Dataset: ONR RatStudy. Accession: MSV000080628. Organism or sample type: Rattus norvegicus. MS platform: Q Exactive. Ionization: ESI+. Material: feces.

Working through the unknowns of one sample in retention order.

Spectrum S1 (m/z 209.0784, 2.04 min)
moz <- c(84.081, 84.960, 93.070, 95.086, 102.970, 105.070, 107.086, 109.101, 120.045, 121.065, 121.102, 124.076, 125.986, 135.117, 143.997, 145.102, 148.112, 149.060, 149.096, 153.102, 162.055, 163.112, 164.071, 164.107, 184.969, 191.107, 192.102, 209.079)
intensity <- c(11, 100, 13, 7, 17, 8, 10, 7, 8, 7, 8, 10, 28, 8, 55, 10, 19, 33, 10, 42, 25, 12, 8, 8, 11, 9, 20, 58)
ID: By mass alone: 109.101 C8H13+, 107.086 C8H11+, 95.086 C7H11+, 93.070 C7H9+. No formula scored well. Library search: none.

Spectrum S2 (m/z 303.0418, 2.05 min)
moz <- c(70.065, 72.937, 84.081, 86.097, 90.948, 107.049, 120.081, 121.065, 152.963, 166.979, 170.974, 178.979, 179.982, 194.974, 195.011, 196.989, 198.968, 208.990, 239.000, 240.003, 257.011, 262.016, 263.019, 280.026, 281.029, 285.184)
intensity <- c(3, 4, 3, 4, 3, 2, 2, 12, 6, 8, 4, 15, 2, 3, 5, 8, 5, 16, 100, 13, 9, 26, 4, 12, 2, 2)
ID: Probably not a sample metabolite as such: iron adduct ion, FeC13H15N2O3+. Estimated probability 0.80.

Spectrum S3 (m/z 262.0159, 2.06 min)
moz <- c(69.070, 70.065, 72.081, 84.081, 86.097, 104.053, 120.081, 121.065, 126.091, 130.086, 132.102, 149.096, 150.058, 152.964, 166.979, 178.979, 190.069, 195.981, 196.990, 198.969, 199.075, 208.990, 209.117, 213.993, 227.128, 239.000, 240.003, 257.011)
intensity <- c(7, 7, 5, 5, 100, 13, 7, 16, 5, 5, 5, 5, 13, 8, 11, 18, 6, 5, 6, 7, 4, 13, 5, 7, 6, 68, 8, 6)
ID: Probably not a sample metabolite as such: iron adduct ion, FeC11H12NO3+. Estimated probability 0.80.

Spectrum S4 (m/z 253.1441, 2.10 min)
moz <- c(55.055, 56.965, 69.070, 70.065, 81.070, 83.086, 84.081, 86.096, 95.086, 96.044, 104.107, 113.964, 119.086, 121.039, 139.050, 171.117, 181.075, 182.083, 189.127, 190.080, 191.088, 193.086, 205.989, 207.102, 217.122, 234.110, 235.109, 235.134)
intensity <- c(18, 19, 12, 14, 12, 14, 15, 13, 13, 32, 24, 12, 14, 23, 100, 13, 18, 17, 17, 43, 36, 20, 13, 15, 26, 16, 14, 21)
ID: Precursor loses H2O to 235.134, 2 H2O to 217.122, C2H6O to 207.102, CH2O2 + H2O to 189.127. By mass alone: 119.086 C9H11+, 104.107 C5H14NO+, 95.086 C7H11+, 86.096 C5H12N+, 84.081 C5H10N+, 83.086 C6H11+, 81.070 C6H9+, 70.065 C4H8N+, 69.070 C5H9+, 55.055 C4H7+. No formula scored well. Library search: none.

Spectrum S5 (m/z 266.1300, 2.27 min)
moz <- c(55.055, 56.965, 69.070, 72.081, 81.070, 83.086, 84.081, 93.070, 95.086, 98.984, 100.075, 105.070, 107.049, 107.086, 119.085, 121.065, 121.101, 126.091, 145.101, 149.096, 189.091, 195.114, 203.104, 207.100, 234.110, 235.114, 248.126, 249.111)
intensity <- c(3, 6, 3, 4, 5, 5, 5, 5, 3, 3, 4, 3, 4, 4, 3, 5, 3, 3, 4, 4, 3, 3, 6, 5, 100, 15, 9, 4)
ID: By mass alone: 84.081 C5H10N+, 81.070 C6H9+. No formula scored well. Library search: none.

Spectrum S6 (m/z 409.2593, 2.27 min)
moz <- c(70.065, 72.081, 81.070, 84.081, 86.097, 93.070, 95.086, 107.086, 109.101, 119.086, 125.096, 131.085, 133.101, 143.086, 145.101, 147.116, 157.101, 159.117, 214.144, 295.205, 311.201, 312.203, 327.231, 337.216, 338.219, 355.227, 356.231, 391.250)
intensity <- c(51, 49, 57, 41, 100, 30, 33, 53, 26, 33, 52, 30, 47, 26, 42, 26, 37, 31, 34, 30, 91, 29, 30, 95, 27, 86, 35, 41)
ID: Precursor loses H2O to 391.250. Ranked ion formulas (unconfirmed): C24H33N4O2+ (96% of fragment height). The first would be C24H32N4O2 as [M+H]+. If C24H33N4O2+: fragment formulas: 391.250 C24H31N4O+, 327.231 C22H31O2+, 311.201 C21H27O2+, 295.205 C21H27O+, 159.117 C12H15+, 157.101 C12H13+, 147.116 C11H15+, 145.101 C11H13+, 143.086 C11H11+, 133.101 C10H13+, 131.085 C10H11+, 125.096 C8H13O+, 119.086 C9H11+, 109.101 C8H13+, 107.086 C8H11+, 95.086 C7H11+, 93.070 C7H9+, 86.097 C5H12N+, 84.081 C5H10N+, 81.070 C6H9+, 72.081 C4H10N+, 70.065 C4H8N+. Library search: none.

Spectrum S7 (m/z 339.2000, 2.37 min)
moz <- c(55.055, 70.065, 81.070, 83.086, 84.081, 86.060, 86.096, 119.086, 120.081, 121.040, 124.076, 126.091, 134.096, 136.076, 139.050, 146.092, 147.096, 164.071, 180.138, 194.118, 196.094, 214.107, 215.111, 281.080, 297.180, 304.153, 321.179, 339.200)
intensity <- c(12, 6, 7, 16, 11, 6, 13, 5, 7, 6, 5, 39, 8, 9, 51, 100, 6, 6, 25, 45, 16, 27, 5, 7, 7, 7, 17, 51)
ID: By mass alone: 136.076 C8H10NO+, 134.096 C9H12N+, 120.081 C8H10N+, 119.086 C9H11+, 86.096 C5H12N+, 86.060 C4H8NO+, 84.081 C5H10N+, 83.086 C6H11+, 81.070 C6H9+, 70.065 C4H8N+, 55.055 C4H7+. No formula scored well. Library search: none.

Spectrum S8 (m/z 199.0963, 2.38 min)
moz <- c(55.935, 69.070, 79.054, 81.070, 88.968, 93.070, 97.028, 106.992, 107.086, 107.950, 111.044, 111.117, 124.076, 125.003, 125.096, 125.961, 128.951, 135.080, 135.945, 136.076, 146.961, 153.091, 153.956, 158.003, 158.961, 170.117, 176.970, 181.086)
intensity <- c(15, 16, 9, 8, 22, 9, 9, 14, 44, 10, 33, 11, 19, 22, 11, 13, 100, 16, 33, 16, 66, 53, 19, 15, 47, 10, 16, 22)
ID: Ion formula C10H15O4+; adduct and structure open. A better scan would help confirm this. Some main peaks are unassigned, so the spectrum may be mixed.
